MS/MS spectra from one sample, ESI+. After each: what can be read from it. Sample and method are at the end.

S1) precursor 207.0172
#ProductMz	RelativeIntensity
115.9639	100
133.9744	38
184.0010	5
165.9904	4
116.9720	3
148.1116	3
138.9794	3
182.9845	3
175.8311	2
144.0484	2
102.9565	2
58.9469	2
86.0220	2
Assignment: Reads as inorganic or metal-containing ion. (p = 0.80). Retention 691 s.

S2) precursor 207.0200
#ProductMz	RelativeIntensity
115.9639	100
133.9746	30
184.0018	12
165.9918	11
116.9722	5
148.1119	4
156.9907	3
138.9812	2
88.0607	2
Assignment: Reads as inorganic or metal-containing ion. This scan alone may not settle the call. (p = 0.78). Retention 681 s.

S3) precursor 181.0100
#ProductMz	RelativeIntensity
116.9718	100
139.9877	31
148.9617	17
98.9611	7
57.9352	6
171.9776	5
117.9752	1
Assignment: Reads as inorganic or metal-containing ion. (p = 0.80). Retention 676 s.

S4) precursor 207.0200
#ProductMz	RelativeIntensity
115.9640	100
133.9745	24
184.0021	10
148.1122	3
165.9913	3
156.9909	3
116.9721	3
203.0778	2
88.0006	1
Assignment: Reads as inorganic or metal-containing ion. This scan alone may not settle the call. (p = 0.78). Retention 671 s.

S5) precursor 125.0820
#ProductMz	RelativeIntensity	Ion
125.0820	100	C5H9N4+ (precursor)
83.0604	9	C4H7N2+ (CH2N2 lost)
84.0557	8	C3H6N3+ (C2H3N lost)
84.0443	7
116.9716	3
107.0602	3
97.0756	1
Assignment: Tentative composition C5H9N4+. (p = 0.88). Retention 698 s.

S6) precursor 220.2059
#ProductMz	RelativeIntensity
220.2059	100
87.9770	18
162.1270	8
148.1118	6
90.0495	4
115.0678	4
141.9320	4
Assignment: Tentative composition C15H26N+. This scan alone may not settle the call. Retention 682 s.

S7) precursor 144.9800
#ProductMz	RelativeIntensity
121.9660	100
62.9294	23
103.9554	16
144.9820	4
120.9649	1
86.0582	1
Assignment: Reads as inorganic or metal-containing ion. This scan alone may not settle the call. (p = 0.78). Retention 685 s.

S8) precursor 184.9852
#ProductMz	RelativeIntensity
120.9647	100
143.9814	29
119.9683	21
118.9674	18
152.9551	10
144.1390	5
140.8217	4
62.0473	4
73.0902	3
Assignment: Reads as inorganic or metal-containing ion. (p = 0.80). Retention 689 s.

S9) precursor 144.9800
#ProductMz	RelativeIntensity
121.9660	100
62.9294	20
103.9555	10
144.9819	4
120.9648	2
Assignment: Reads as inorganic or metal-containing ion. This scan alone may not settle the call. (p = 0.78). Retention 695 s.

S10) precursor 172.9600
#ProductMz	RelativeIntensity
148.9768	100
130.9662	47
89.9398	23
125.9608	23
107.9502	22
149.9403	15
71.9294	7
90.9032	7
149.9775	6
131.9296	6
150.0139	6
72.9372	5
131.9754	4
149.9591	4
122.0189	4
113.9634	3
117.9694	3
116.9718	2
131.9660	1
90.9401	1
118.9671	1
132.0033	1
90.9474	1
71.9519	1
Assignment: Reads as inorganic or metal-containing ion. (p = 0.80). Retention 724 s.

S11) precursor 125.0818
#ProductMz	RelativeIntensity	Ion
125.0819	100	C5H9N4+ (precursor)
83.0603	15	C4H7N2+ (CH2N2 lost)
84.0554	9	C3H6N3+ (C2H3N lost)
116.9717	5
84.0445	3
107.0604	3
119.0189	2
84.9457	2
106.0653	2
56.0498	2	C3H6N+ (C2H3N3 lost)
Assignment: Tentative composition C5H9N4+. (p = 0.88). Retention 687 s.

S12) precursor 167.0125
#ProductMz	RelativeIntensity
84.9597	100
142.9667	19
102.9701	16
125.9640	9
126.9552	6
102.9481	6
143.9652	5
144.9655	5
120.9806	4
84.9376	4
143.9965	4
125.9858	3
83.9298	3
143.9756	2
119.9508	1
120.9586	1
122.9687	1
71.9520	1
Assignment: Reads as inorganic or metal-containing ion. (p = 0.80). Retention 727 s.

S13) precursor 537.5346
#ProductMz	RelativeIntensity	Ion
282.2780	100	C18H36NO+
281.2951	30	C18H37N2+
299.3058	13	C18H39N2O+
283.2828	9
507.1265	8
237.1891	6
199.1267	5
149.1872	5
51.0337	5
Assignment: Tentatively N-[2-(hexadecanoylamino)ethyl]hexadecanamide, CCCCCCCCCCCCCCCC(=O)NCCNC(=O)CCCCCCCCCCCCCCC or a related isomer (C34H68N2O2, [M+H]+). Class: Fatty Acyls. (p = 0.67). Retention 682 s.
Chance of each structure for C34H68N2O2 [M+H]+: N-[2-(hexadecanoylamino)ethyl]hexadecanamide, CCCCCCCCCCCCCCCC(=O)NCCNC(=O)CCCCCCCCCCCCCCC (67%) | something else (33%)

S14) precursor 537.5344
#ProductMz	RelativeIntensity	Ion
282.2779	100	C18H36NO+
281.2940	25	C18H37N2+
299.3045	17	C18H39N2O+
283.2829	6
438.9595	4
139.1138	4
460.3178	4
81.9358	4
Assignment: Tentatively N-[2-(hexadecanoylamino)ethyl]hexadecanamide, CCCCCCCCCCCCCCCC(=O)NCCNC(=O)CCCCCCCCCCCCCCC or a related isomer (C34H68N2O2, [M+H]+). (p = 0.68). Retention 703 s.
Chance of each structure for C34H68N2O2 [M+H]+: N-[2-(hexadecanoylamino)ethyl]hexadecanamide, CCCCCCCCCCCCCCCC(=O)NCCNC(=O)CCCCCCCCCCCCCCC (68%) | something else (32%)

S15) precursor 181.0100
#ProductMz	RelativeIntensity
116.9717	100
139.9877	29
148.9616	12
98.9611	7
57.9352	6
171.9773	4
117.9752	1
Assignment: Reads as inorganic or metal-containing ion. (p = 0.80). Retention 697 s.

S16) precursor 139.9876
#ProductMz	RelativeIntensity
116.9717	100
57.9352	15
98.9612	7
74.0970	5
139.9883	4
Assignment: Reads as inorganic or metal-containing ion. (p = 0.80). Retention 689 s.

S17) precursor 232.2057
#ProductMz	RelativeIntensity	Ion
232.2065	100	C16H26N+ (precursor)
104.0082	11
174.1280	8	C12H16N+ (C4H10 lost)
148.1116	6	C10H14N+ (C6H12 lost)
Assignment: Tentative composition C16H26N+. (p = 0.80). Retention 700 s.

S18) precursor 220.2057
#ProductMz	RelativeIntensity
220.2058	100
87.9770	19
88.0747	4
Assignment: Tentative composition C15H26N+. This scan alone may not settle the call. Retention 695 s.

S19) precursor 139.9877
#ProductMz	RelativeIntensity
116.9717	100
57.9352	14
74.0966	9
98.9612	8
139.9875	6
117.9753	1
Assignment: Reads as inorganic or metal-containing ion. (p = 0.80). Retention 699 s.

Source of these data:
Source: Rattus
Mass spectrometer: Q Exactive
Preparation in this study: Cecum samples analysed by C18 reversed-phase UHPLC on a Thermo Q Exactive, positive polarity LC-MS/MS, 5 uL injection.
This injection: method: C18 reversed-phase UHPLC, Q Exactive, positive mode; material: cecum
Title: SEED - Rat Cecum
Keywords: SEED, CMI, rat, cecum
